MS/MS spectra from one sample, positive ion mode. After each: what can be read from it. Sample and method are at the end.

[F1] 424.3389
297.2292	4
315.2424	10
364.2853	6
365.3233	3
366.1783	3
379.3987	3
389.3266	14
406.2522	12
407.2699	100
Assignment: Best ion formula, uncertain: C25H46NO4+. Another ion of the same compound would help confirm this. Much of the strong signal is not assigned to this ion. Eluted at 1461 s.

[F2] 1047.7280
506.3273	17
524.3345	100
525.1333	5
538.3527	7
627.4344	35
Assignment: The ion is C52H109N2O14P2+. A better scan would help confirm this. Much of the strong signal is not assigned to this ion. Eluted at 1456 s.

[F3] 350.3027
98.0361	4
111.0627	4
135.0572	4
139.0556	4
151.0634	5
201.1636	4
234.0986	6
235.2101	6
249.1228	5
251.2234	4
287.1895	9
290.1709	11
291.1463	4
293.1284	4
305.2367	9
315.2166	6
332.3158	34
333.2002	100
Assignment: Best ion formula, uncertain: C22H40NO2+. Much of the strong signal is not assigned to this ion. Eluted at 1496 s.

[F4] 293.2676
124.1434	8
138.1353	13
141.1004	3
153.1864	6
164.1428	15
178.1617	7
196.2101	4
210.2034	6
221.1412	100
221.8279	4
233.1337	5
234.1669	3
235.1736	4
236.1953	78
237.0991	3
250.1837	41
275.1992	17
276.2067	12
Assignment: The ion is C17H33N4+. A better scan would help confirm this. Much of the strong signal is not assigned to this ion. Eluted at 1480 s.

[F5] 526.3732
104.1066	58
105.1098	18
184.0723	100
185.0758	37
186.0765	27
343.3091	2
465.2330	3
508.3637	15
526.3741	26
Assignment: Best ion formula, uncertain: C26H55NO7P+. The selected precursor is its M+2 isotope peak. Estimated probability 0.83. Eluted at 1472 s.

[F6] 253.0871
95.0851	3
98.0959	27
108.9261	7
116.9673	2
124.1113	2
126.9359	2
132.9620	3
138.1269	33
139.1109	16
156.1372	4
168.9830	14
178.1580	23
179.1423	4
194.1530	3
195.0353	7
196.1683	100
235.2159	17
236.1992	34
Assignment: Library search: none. No confident formula. Eluted at 1454 s.

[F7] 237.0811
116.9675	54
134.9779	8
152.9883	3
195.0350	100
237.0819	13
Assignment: Probably not a sample metabolite as such: calcium adduct ion, CaC8H21O3S+. Estimated probability 0.93. Eluted at 1516 s.

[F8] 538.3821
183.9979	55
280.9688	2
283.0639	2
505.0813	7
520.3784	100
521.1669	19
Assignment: Best ion formula, uncertain: C27H57NO7P+. A better scan would help confirm this. Eluted at 1487 s.

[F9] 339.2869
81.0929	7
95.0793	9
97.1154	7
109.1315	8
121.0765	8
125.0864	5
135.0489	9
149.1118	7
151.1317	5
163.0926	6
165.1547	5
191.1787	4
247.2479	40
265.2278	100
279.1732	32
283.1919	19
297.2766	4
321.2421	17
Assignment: The ion is C21H39O3+. A better scan would help confirm this. Much of the strong signal is not assigned to this ion. Eluted at 1458 s.

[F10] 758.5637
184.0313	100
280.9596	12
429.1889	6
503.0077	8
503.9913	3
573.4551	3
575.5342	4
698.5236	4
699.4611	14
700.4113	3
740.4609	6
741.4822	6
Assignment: Best ion formula, uncertain: C42H81NO8P+. A better scan would help confirm this. Eluted at 1515 s.

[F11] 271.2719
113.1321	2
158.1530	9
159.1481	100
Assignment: Likely formula C16H34N2O ([M+H]+, ion C16H35N2O+). Estimated probability 0.88. Eluted at 1478 s.
Assigned peaks: 158.1530 C9H20NO+ | 159.1481 C8H19N2O+
Candidates for C16H34N2O [M+H]+, with the chance of each: N,N-dioctylnitrous amide, CCCCCCCCN(CCCCCCCC)N=O: 0.23 | N,N-bis(2-ethylhexyl)nitrous amide, CCCCC(CC)CN(CC(CC)CCCC)N=O: 0.04 | not listed: 0.73

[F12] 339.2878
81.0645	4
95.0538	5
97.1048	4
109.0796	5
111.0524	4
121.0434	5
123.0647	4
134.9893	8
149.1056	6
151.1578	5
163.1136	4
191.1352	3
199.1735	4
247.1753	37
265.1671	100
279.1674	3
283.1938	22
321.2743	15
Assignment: The ion is C21H39O3+. A better scan would help confirm this. Much of the strong signal is not assigned to this ion. Eluted at 1523 s.

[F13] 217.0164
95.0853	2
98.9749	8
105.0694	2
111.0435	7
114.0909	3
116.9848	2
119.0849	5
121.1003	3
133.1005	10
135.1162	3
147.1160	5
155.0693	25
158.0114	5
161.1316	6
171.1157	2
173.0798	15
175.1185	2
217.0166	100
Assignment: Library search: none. No confident formula. Fragments with one fitting formula: 111.0435 C6H7O2+. Eluted at 1497 s.

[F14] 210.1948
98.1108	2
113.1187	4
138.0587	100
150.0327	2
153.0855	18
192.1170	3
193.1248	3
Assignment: The ion is C12H24N3+. A better scan would help confirm this. Much of the strong signal is not assigned to this ion. Eluted at 1508 s.

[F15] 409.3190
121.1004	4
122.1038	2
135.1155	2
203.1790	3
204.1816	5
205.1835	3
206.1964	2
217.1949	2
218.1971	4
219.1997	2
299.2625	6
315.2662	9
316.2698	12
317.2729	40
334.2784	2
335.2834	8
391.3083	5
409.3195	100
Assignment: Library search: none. No confident formula. Losses from the precursor: H2O to 391.3083. Fragments with one fitting formula: 135.1155 C10H15+, 121.1004 C9H13+. Eluted at 1467 s.

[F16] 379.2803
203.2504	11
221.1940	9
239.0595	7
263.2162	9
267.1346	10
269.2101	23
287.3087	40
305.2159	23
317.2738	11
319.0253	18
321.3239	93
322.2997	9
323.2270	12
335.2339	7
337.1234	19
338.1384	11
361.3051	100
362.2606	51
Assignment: The ion is C21H40NaO4+. Another ion of the same compound would help confirm this. Eluted at 1522 s.

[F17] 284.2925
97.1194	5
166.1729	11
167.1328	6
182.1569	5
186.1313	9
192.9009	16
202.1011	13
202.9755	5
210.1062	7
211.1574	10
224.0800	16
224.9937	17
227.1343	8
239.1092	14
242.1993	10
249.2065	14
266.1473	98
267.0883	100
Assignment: Best ion formula, uncertain: C18H38NO+. Much of the strong signal is not assigned to this ion. Eluted at 1504 s.

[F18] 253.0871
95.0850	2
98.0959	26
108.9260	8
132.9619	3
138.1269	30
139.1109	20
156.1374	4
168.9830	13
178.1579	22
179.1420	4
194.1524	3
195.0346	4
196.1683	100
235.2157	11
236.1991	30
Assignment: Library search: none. No confident formula. Eluted at 1527 s.

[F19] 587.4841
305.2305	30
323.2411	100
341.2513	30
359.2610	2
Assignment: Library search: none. Formula candidates: C35H63N4O3+ (score 0.13, explains 94%). Eluted at 1517 s.

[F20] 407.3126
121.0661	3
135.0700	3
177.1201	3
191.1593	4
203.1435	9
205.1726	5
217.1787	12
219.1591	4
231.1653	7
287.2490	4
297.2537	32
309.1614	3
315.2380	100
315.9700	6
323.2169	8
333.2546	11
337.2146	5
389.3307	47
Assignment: The ion is C25H43O4+. A better scan would help confirm this. Much of the strong signal is not assigned to this ion. Eluted at 1457 s.

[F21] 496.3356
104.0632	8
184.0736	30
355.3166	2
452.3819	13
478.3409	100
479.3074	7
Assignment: Best ion formula, uncertain: C24H51NO7P+. Much of the strong signal is not assigned to this ion. Eluted at 1494 s.

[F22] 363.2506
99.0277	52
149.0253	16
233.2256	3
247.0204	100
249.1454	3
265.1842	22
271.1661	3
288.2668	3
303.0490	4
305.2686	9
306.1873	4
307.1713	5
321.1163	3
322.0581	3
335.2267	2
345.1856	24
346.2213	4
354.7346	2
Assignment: Best ion formula, uncertain: C22H35O4+. A better scan would help confirm this. Much of the strong signal is not assigned to this ion. Eluted at 1533 s.

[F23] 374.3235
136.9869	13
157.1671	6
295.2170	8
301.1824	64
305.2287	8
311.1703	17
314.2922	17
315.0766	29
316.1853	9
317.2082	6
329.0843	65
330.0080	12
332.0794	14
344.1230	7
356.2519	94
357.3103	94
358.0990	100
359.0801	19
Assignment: Best ion formula, uncertain: C21H44NO4+. A better scan would help confirm this. Much of the strong signal is not assigned to this ion. Eluted at 1467 s.

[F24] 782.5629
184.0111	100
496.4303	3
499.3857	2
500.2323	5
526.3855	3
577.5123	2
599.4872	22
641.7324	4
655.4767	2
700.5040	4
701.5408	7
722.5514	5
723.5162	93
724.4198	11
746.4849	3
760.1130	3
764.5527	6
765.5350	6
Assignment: Best ion formula, uncertain: C44H81NO8P+. Estimated probability 0.54. Eluted at 1519 s.
Assigned peaks: 701.5408 C40H78O7P+ (C4H3NO lost) | 723.5162 C41H74NO7P+• | 764.5527 C44H79NO7P+ (H2O lost) | 765.5350 C44H78O8P+ (NH3 lost)

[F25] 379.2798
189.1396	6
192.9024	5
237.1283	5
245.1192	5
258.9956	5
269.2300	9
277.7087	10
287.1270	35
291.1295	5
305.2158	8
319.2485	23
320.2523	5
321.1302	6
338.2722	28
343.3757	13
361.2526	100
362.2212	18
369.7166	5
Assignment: The ion is C21H40NaO4+. Another ion of the same compound would help confirm this. Much of the strong signal is not assigned to this ion. Eluted at 1459 s.

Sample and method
Species: Mus musculus
Material: lung
Strain: C57BL/6J
Method: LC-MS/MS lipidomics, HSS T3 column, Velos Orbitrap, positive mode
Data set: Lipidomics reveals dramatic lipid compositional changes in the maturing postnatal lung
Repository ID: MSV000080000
